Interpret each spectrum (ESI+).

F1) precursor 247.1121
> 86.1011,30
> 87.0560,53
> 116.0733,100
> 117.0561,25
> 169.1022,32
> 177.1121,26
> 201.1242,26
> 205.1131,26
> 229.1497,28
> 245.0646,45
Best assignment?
Low-mass fragments fit 169.1022 C13H13+, 87.0560 C3H7N2O+. Formula: undetermined. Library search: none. It comes off at 102 s.

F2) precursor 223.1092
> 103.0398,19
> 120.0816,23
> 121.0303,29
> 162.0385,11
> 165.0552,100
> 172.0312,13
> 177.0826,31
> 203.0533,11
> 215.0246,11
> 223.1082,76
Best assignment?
Low-mass fragments fit 120.0816 C8H10N+, 103.0398 C4H7O3+. Often a marker: 120.0816 (phenylalanine immonium); isomers are possible. Formula: undetermined. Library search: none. It comes off at 104 s.

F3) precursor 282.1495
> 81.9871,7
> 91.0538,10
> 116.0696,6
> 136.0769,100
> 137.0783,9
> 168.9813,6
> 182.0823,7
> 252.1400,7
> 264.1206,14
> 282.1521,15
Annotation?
Best ion formula, uncertain: C18H20NO2+. It comes off at 108 s.
Annotated peaks: m/z 91.0538 C7H7+ (loss of C11H13NO2) | m/z 136.0769 C8H10NO+ (loss of C10H10O) | m/z 252.1400 C17H18NO+ (loss of CH2O) | m/z 282.1521 C18H20NO2+ precursor

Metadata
Sample origin: Homo sapiens
Mass spectrometer: maXis
Study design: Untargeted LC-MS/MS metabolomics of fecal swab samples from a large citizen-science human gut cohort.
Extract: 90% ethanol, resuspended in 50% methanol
Clinical group: unhealthy (not otherwise specified)
Material: feces
Study: AmericanGut3K dataset
Keywords: Fecal
Repository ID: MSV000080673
